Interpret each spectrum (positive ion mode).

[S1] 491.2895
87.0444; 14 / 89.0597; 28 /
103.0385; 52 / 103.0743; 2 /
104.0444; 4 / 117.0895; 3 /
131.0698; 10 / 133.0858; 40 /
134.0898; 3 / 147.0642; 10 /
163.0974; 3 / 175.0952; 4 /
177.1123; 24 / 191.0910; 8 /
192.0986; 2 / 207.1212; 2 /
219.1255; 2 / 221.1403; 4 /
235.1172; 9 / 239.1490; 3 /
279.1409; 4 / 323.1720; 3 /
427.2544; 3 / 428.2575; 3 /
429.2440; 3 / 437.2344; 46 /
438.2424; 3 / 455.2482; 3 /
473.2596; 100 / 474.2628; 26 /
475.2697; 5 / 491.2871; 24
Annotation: Tentative composition C28H44O5P+. The call may need more than this one scan. It comes off at 2.7 min.

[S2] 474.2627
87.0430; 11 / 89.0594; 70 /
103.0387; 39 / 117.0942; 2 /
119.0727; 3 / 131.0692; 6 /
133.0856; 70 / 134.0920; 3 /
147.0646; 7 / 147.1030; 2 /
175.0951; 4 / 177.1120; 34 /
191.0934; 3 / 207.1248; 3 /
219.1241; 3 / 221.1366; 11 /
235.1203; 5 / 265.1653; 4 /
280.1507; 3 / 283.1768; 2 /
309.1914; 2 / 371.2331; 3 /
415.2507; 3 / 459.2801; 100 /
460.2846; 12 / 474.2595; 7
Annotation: Low-mass fragments fit 103.0387 C4H7O3+, 89.0594 C4H9O2+, 87.0430 C4H7O2+. Possible markers: 89.0594 (polyethylene glycol unit). It comes off at 2.7 min.

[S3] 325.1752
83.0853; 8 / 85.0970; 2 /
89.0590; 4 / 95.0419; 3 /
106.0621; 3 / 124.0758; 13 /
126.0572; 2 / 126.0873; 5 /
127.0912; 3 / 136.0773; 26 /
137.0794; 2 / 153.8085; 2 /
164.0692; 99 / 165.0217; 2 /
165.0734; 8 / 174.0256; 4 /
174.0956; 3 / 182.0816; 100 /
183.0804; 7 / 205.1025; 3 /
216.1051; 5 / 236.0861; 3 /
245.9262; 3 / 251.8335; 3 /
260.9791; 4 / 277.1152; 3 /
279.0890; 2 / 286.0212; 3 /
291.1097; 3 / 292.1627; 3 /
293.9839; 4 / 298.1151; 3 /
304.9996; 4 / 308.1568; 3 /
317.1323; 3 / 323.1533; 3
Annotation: Composition C16H25N2O5+; not identified further. A better scan would help confirm this. It comes off at 2.8 min.

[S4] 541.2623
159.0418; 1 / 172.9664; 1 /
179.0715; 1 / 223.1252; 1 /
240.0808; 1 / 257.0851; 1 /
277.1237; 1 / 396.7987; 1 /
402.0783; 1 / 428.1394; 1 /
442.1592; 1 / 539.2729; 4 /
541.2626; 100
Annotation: Tentative composition C22H46KO12+. This ion alone may not settle the call. It comes off at 2.8 min.

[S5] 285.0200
83.0863; 4 / 92.0482; 9 /
94.0552; 3 / 108.0441; 6 [C6H6NO+] /
111.0423; 4 / 111.1191; 3 /
120.0528; 3 / 130.0183; 2 /
136.0792; 2 / 145.9767; 3 /
146.9978; 3 / 156.0103; 100 [C6H6NO2S+] /
157.0147; 4 / 179.0856; 2 /
202.9698; 3 / 203.1081; 4 /
208.9230; 2 / 219.0545; 4 /
223.0928; 4 / 248.1384; 2 /
251.1028; 3 / 269.0635; 2 /
285.0185; 42 [C10H10ClN4O2S+ precursor]
Annotation: [M+H]+ of C10H9ClN4O2S; probably Sulfachloropyridazine, Nc1ccc(S(=O)(=O)Nc2ccc(Cl)nn2)cc1 or a near isomer. Likely class: Benzene and substituted derivatives. A better scan would help confirm this. Estimated probability 0.82. It comes off at 2.8 min.
Possible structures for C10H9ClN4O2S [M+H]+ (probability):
30% Sulfaclozine, Nc1ccc(S(=O)(=O)Nc2cncc(Cl)n2)cc1
23% Sulfachloropyridazine, Nc1ccc(S(=O)(=O)Nc2ccc(Cl)nn2)cc1
3% sulfachlorpyrazine, Nc1ccc(S(=O)(=O)Nc2cnc(Cl)cn2)cc1
44% other

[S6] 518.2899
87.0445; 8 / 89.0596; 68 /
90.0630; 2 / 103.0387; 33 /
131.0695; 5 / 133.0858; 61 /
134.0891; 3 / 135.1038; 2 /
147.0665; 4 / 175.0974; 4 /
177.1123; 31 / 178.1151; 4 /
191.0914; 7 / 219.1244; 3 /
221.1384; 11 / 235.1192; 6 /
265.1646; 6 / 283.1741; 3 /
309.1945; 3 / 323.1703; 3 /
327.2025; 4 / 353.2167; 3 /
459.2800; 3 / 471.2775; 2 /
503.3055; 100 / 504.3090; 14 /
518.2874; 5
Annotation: Low-mass fragments fit 103.0387 C4H7O3+, 89.0596 C4H9O2+, 87.0445 C4H7O2+. Possible markers: 89.0596 (polyethylene glycol unit). It comes off at 2.8 min.

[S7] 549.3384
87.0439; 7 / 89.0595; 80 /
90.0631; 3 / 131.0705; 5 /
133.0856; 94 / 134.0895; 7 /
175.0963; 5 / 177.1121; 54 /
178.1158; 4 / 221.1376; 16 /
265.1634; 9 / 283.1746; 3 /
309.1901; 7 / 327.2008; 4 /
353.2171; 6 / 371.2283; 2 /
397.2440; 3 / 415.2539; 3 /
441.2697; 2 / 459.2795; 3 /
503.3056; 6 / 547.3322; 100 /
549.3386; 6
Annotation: Low-mass fragments fit 131.0705 C6H11O3+, 89.0595 C4H9O2+, 87.0439 C4H7O2+. Possible markers: 89.0595 (polyethylene glycol unit). It comes off at 2.9 min.

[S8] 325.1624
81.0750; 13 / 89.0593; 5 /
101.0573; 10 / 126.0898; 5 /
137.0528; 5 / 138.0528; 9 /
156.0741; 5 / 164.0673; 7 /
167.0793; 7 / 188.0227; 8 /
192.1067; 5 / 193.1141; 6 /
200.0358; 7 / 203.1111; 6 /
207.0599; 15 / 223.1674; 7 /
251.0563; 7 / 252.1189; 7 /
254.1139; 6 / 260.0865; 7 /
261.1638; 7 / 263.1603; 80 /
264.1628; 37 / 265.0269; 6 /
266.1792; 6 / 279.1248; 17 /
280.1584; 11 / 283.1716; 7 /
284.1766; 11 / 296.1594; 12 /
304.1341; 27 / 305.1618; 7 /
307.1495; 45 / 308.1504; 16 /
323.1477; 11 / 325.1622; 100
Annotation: Tentative composition C15H26NaO6+. It comes off at 2.9 min.

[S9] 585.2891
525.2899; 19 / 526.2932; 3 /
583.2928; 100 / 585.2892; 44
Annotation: Tentative composition C24H50KO13+. A better scan would help confirm this. Much of the strong signal is not assigned to this ion. It comes off at 2.9 min.

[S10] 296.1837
80.0544; 20 / 87.0428; 3 /
89.0595; 100 / 91.0631; 6 /
102.0673; 26 / 107.0679; 2 /
111.0735; 7 / 113.0599; 3 /
120.0619; 3 / 124.0808; 11 /
133.0863; 58 / 136.1066; 2 /
136.9334; 3 / 142.0929; 2 /
146.0959; 13 [C10H12N+] / 147.0124; 2 /
151.0937; 3 / 155.0986; 11 /
156.1010; 3 / 159.0483; 3 /
164.1034; 2 / 168.1069; 8 /
175.0943; 3 / 177.1122; 13 /
195.1215; 5 / 199.1248; 6 /
203.0233; 3 / 208.0878; 3 /
221.1391; 15 / 250.9445; 2 /
277.1223; 2 / 279.1458; 2
Annotation: Tentative composition C16H26NO4+. A better scan would help confirm this. Estimated probability 0.69. It comes off at 2.9 min.

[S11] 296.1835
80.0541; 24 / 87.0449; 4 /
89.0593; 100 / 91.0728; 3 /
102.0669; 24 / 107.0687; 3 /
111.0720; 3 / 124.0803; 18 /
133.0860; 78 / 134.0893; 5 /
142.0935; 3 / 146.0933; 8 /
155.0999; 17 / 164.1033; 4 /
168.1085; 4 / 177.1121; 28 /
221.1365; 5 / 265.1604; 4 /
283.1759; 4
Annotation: Tentative composition C16H26NO4+. A better scan would help confirm this. Estimated probability 0.70. It comes off at 2.9 min.

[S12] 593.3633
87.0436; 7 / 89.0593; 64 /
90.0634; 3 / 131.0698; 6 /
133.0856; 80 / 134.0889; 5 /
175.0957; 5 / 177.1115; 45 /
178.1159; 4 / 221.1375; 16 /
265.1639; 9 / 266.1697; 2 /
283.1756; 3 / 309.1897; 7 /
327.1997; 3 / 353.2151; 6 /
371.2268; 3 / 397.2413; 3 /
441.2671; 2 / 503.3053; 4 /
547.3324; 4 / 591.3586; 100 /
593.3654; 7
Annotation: Low-mass fragments fit 89.0593 C4H9O2+, 87.0436 C4H7O2+. Possible markers: 89.0593 (polyethylene glycol unit). It comes off at 3.0 min.

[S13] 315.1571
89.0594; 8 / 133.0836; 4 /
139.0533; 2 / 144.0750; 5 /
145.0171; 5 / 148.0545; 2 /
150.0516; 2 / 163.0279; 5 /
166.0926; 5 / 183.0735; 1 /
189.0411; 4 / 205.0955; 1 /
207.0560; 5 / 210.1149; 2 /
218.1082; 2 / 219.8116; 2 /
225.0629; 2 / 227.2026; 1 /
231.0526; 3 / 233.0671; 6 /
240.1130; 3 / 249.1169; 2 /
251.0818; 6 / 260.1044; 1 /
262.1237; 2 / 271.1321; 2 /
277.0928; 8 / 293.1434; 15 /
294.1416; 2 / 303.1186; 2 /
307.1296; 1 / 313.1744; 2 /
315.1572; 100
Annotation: Tentative composition C19H23O4+. A better scan would help confirm this. It comes off at 3.0 min.

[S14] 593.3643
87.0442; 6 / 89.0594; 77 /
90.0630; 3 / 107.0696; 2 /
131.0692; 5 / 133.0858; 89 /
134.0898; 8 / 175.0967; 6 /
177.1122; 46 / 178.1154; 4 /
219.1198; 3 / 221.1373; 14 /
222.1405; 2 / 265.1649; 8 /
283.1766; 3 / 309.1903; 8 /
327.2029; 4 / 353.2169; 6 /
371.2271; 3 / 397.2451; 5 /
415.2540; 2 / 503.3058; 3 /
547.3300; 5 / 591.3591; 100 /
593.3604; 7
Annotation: Low-mass fragments fit 89.0594 C4H9O2+, 87.0442 C4H7O2+. Possible markers: 89.0594 (polyethylene glycol unit). It comes off at 3.0 min.

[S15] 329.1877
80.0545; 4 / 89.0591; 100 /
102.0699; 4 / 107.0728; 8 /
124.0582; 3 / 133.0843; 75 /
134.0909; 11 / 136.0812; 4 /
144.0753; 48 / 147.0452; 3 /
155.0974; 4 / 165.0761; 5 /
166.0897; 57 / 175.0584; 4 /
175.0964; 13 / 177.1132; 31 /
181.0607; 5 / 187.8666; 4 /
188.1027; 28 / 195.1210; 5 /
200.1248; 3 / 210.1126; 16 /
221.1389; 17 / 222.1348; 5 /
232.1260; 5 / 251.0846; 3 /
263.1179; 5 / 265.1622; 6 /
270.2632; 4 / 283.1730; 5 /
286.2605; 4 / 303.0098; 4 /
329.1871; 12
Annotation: Tentative composition C19H25N2O3+. A better scan would help confirm this. Much of the strong signal is not assigned to this ion. It comes off at 3.0 min.

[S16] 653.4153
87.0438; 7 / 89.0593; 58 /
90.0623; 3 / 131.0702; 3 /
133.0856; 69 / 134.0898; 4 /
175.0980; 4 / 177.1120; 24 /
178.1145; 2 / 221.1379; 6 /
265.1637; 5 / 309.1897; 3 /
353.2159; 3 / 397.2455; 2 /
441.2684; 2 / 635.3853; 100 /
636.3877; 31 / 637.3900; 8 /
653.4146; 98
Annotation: Low-mass fragments fit 89.0593 C4H9O2+, 87.0438 C4H7O2+. Possible markers: 89.0593 (polyethylene glycol unit). It comes off at 3.0 min.

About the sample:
Organism: Homo sapiens
Acquired on: maXis
Study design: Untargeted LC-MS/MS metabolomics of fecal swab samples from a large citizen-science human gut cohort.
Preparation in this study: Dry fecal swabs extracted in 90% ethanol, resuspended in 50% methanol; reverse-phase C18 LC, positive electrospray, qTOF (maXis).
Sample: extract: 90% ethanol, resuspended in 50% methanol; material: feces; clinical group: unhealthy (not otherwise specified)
Data set: AmericanGut3K dataset
